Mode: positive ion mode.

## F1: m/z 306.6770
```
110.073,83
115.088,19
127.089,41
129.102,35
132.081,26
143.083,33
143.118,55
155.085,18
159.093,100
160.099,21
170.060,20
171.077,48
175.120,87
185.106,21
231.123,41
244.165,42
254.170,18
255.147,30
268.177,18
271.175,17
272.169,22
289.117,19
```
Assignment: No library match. Formula: undetermined. It comes off at 187 s.

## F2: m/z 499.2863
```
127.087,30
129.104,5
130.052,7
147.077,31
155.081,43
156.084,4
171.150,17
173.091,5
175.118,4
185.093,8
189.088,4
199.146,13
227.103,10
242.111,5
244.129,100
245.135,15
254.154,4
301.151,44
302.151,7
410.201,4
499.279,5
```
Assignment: Likely formula C22H38N6O7 ([M+H]+, ion C22H39N6O7+). Likely class: Polypeptides. It comes off at 186 s.
Peak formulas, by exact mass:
  301.151 C12H21N4O5+
  244.129 C8H16N6O3+•
  242.111 C5H16N5O6+
  227.103 C10H15N2O4+
  199.146 C10H19N2O2+
  185.093 C8H13N2O3+
  171.150 C9H19N2O+
  155.081 C5H9N5O+•
  147.077 C5H11N2O3+
  129.104 C6H13N2O+
  127.087 C6H11N2O+
Possible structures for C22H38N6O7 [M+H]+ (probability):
  CC(C)C(N)C(=O)NC(C(=O)NCC(=O)N1CCCC1C(=O)NC(CCC(N)=O)C(=O)O)C(C)C (in silico) (0.17)
  none of these (0.83)

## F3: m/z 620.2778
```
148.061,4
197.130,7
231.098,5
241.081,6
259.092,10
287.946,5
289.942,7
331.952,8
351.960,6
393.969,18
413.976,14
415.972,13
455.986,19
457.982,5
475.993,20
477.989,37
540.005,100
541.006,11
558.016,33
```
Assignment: The ion is C25H42N5O13+. A better scan would help confirm this. Some main peaks are unassigned, so the spectrum may be mixed. It comes off at 173 s.

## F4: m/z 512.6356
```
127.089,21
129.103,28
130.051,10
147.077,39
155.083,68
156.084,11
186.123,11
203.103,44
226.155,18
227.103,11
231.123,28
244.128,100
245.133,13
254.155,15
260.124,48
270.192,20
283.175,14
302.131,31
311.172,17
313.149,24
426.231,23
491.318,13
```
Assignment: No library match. Formula: undetermined. Small ions: 147.077 C5H11N2O3+, 130.051 C5H8NO3+. It comes off at 194 s.

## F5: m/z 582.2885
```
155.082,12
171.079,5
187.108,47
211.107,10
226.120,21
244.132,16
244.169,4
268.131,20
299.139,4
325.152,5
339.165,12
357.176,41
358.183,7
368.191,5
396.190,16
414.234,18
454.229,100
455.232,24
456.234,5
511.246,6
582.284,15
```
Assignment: Likely formula C25H39N7O9 ([M+H]+, ion C25H40N7O9+). It comes off at 146 s.
Peak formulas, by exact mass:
  511.246 C23H35N4O9+ loss of C2H5N3
  414.234 C13H32N7O8+
  396.190 C17H26N5O6+
  368.191 C11H26N7O7+
  339.165 C10H23N6O7+
  226.120 C10H16N3O3+
  187.108 C8H15N2O3+
  155.082 C7H11N2O2+
Possible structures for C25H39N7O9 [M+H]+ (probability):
  CC(N)C(=O)NCC(=O)N1CCCC1C(=O)N1CC(O)CC1C(=O)NCC(=O)N1CCCC1C(=O)NC(C)C(=O)O (in silico) (0.16)
  none of these (0.84)

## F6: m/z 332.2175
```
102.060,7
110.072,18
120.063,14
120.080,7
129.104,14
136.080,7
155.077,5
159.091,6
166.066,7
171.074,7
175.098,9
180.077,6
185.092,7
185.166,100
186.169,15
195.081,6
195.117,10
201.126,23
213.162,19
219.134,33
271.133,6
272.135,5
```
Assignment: Tentative composition C15H30N3O5+. It comes off at 181 s.
Peak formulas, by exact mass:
  213.162 C11H21N2O2+
  201.126 C9H17N2O3+
  185.166 C10H21N2O+
  180.077 C8H10N3O2+
  175.098 C8H15O4+
  166.066 C12H8N+
  129.104 C6H13N2O+
  110.072 C5H8N3+
Possible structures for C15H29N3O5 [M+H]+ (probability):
  Leu-Val-Thr, CC(C)CC(N)C(=O)NC(C(=O)NC(C(=O)O)C(C)O)C(C)C (0.09)
  Ile-Val-Thr, CCC(C)C(N)C(=O)NC(C(=O)NC(C(=O)O)C(C)O)C(C)C (0.04)
  Val-Leu-Thr, CC(C)CC(NC(=O)C(N)C(C)C)C(=O)NC(C(=O)O)C(C)O (0.03)
  none of these (0.84)

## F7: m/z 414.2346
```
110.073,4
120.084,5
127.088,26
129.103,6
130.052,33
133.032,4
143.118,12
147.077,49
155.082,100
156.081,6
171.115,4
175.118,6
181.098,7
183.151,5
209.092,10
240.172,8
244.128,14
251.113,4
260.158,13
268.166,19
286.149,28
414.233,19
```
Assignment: Tentatively CC(C)CC(NC(=O)CNC(=O)C1CCCN1)C(=O)NC(CCC(N)=O)C(=O)O or a related isomer (C18H31N5O6, [M+H]+). It comes off at 192 s.
Peak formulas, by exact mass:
  414.233 precursor
  268.166 C13H22N3O3+
  244.128 C5H18N5O6+
  240.172 C12H22N3O2+
  183.151 C10H19N2O+
  181.098 C9H13N2O2+
  171.115 C8H15N2O2+
  156.081 C11H10N+
  155.082 C7H11N2O2+
  147.077 C5H11N2O3+
  143.118 C7H15N2O+
  129.103 C6H13N2O+
  127.088 C6H11N2O+
Possible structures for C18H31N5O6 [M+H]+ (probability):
  CC(C)CC(NC(=O)CNC(=O)C1CCCN1)C(=O)NC(CCC(N)=O)C(=O)O (0.19)
  CCC(C)C(NC(=O)CNC(=O)C1CCCN1)C(=O)NC(CCC(N)=O)C(=O)O (in silico) (0.05)
  none of these (0.76)

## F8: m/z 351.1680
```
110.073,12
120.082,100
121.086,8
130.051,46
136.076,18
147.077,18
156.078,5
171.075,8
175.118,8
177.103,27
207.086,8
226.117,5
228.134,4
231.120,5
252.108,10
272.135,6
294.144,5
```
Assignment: Tentatively Gly-Phe-Gln, NCC(=O)NC(Cc1ccccc1)C(=O)NC(CCC(N)=O)C(=O)O or a related isomer (C16H22N4O5, [M+H]+). It comes off at 168 s.
Peak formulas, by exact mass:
  177.103 C10H13N2O+
  156.078 C6H10N3O2+
  147.077 C5H11N2O3+
  136.076 C8H10NO+
  130.051 C5H8NO3+
  120.082 C8H10N+
  110.073 C5H8N3+
Possible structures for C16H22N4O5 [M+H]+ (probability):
  Gly-Phe-Gln, NCC(=O)NC(Cc1ccccc1)C(=O)NC(CCC(N)=O)C(=O)O (0.35)
  none of these (0.65)

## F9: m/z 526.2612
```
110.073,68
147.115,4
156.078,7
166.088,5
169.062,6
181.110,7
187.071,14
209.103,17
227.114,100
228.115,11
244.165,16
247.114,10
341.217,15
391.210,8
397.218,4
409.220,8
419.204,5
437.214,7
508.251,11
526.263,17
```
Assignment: Tentatively CC(C)CC(NC(=O)CNC(=O)C(N)CCC(=O)O)C(=O)NC(Cc1cnc[nH]1)C(=O)NC(C)C(=O)O or a related isomer (C22H35N7O8, [M+H]+). It comes off at 154 s.
Peak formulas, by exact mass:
  526.263 precursor
  409.220 C18H29N6O5+
  209.103 C8H17O6+
  181.110 C8H13N4O+
  169.062 C7H9N2O3+
  166.088 C9H12NO2+
  156.078 C6H10N3O2+
  147.115 C6H15N2O2+
Possible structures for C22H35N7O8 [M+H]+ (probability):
  CC(C)CC(NC(=O)CNC(=O)C(N)CCC(=O)O)C(=O)NC(Cc1cnc[nH]1)C(=O)NC(C)C(=O)O (0.24)
  CCC(C)C(NC(=O)CNC(=O)C(N)CCC(=O)O)C(=O)NC(Cc1cnc[nH]1)C(=O)NC(C)C(=O)O (in silico) (0.03)
  none of these (0.73)

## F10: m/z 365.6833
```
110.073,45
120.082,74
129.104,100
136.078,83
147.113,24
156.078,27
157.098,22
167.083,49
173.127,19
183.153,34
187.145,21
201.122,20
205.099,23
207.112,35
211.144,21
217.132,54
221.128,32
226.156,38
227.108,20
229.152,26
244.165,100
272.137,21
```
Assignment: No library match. Formula: undetermined. Small ions: 147.113 C6H15N2O2+, 129.104 C6H13N2O+, 120.082 C8H10N+. It comes off at 248 s.

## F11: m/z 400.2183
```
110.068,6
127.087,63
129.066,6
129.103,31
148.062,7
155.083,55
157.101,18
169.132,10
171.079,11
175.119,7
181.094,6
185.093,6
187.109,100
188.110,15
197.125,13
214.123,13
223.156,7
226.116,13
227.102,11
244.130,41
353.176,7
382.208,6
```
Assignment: Likely formula C17H29N5O6 ([M+H]+, ion C17H30N5O6+). It comes off at 175 s.
Peak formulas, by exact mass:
  382.208 C17H28N5O5+ loss of H2O
  244.130 C10H18N3O4+
  227.102 C8H13N5O3+•
  226.116 C5H16N5O5+
  197.125 C5H17N4O4+
  187.109 C8H15N2O3+
  185.093 C8H13N2O3+
  181.094 C4H13N4O4+
  157.101 C12H13+
  155.083 C7H11N2O2+
  148.062 C6H6N5+
  129.103 C6H13N2O+
  129.066 C5H9N2O2+
  127.087 C6H11N2O+

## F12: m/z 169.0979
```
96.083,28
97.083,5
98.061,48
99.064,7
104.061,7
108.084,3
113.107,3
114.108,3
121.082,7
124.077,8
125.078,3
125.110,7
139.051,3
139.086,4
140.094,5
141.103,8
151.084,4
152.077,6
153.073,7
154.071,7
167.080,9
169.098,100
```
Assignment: The ion is C8H13N2O2+. A better scan would help confirm this. It comes off at 185 s.

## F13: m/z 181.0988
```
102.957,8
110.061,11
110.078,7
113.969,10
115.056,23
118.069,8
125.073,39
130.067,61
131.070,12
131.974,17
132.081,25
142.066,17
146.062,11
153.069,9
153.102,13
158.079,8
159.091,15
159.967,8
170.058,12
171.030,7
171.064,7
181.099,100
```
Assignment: Tentative composition C7H18O3P+. A better scan would help confirm this. Some main peaks are unassigned, so the spectrum may be mixed. It comes off at 176 s.

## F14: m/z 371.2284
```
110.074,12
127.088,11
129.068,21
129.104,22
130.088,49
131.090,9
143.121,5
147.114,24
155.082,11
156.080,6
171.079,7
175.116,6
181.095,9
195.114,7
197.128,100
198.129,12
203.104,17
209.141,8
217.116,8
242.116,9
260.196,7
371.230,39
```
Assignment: Likely formula C17H30N4O5 ([M+H]+, ion C17H31N4O5+). It comes off at 172 s.

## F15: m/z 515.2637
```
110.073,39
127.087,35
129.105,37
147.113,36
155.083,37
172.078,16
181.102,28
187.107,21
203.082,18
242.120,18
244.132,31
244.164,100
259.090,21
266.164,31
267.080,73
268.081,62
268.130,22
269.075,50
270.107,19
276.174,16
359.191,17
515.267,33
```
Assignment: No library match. Formula: undetermined. Small ions: 147.113 C6H15N2O2+. It comes off at 174 s.

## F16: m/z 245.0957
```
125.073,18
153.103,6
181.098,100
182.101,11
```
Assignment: Tentatively Cyclo(L-Pro-OMet), C[S+]([O-])CCC1NC(=O)C2CCCN2C1=O or a related isomer (C10H16N2O3S, [M+H]+). It comes off at 176 s.
Peak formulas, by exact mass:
  181.098 C9H13N2O2+ loss of CH4OS
  153.103 C8H13N2O+ loss of C2H4O2S
  125.073 C6H9N2O+
Possible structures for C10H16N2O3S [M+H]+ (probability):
  Cyclo(L-Pro-OMet), C[S+]([O-])CCC1NC(=O)C2CCCN2C1=O (0.63)
  none of these (0.37)

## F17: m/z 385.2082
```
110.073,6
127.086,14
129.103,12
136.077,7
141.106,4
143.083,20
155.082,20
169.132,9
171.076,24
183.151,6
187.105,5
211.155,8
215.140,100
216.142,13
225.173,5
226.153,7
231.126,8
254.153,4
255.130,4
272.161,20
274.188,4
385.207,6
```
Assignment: Tentative composition C17H29N4O6+. It comes off at 168 s.
Peak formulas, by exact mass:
  385.207 precursor
  272.161 C12H22N3O4+
  255.130 C7H19N4O6+
  225.173 C11H21N4O+
  215.140 C10H19N2O3+
  183.151 C10H19N2O+
  155.082 C7H11N2O2+
  143.083 C6H11N2O2+
  136.077 C8H10NO+
  129.103 C6H13N2O+
  110.073 C5H8N3+

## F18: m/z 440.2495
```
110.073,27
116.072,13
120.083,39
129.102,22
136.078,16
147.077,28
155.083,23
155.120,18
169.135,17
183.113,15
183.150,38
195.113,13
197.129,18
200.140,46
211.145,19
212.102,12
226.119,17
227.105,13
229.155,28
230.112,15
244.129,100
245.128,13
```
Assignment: Tentative composition C20H34N5O6+. It comes off at 258 s.
Peak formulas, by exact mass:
  244.129 C10H18N3O4+
  227.105 C10H15N2O4+
  226.119 C10H16N3O3+
  211.145 C11H19N2O2+
  200.140 C9H18N3O2+
  197.129 C10H17N2O2+
  195.113 C10H15N2O2+
  183.150 C10H19N2O+
  183.113 C9H15N2O2+
  169.135 C9H17N2O+
  155.083 C7H11N2O2+
  147.077 C5H11N2O3+
  129.102 C6H13N2O+

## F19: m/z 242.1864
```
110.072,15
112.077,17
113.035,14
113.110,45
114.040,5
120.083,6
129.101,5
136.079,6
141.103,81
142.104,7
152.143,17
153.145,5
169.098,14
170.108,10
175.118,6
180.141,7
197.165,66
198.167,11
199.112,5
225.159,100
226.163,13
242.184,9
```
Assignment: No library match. Formula: undetermined. Small ions: 113.035 C4H5N2O2+, 112.077 C6H10NO+. It comes off at 191 s.

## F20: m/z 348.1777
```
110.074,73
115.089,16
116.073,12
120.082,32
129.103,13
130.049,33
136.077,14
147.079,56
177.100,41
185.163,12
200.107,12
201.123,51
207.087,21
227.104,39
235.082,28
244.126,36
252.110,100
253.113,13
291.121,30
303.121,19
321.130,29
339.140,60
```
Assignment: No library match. Formula: undetermined. Losses from the precursor: C2H7N to 303.121. Small ions: 120.082 C8H10N+. It comes off at 170 s.

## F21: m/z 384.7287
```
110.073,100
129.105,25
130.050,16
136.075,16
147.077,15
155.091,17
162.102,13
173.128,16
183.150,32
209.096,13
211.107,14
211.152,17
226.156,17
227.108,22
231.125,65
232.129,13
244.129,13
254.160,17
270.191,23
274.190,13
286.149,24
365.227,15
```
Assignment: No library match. Formula: undetermined. Small ions: 147.077 C5H11N2O3+, 130.050 C5H8NO3+. It comes off at 187 s.

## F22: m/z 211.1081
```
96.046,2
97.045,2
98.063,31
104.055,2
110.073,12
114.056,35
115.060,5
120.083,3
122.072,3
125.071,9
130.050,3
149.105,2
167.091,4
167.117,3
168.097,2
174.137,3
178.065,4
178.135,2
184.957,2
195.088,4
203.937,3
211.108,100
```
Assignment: Likely formula C10H14N2O3 ([M+H]+, ion C10H15N2O3+). A better scan would help confirm this. It comes off at 171 s.
Peak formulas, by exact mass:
  211.108 precursor
  178.065 C10H10O3+•
  130.050 C5H8NO3+ loss of C5H7N
  125.071 C6H9N2O+ loss of C4H6O2
  114.056 C5H8NO2+ loss of C5H7NO
  96.046 C5H6NO+
Possible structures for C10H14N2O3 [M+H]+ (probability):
  Cyclic-Pro-hyp, O=C1C2CC(O)CN2C(=O)C2CCCN12 (0.26)
  none of these (0.74)

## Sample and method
Sample origin: Cutibacterium acnes
MS platform: maXis
Study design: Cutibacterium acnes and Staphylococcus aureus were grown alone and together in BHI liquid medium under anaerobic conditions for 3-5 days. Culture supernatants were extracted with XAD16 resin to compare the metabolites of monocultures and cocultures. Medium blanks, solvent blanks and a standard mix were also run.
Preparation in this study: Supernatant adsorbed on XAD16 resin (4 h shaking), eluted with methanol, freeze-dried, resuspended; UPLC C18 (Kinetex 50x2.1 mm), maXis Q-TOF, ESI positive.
Sample: material: culture supernatant XAD16 extract; method: C18 reversed phase, ESI positive, maXis Q-TOF; treatment: monoculture; medium: BHI liquid medium; strain: KPA171202; setting: anaerobic culture
Study: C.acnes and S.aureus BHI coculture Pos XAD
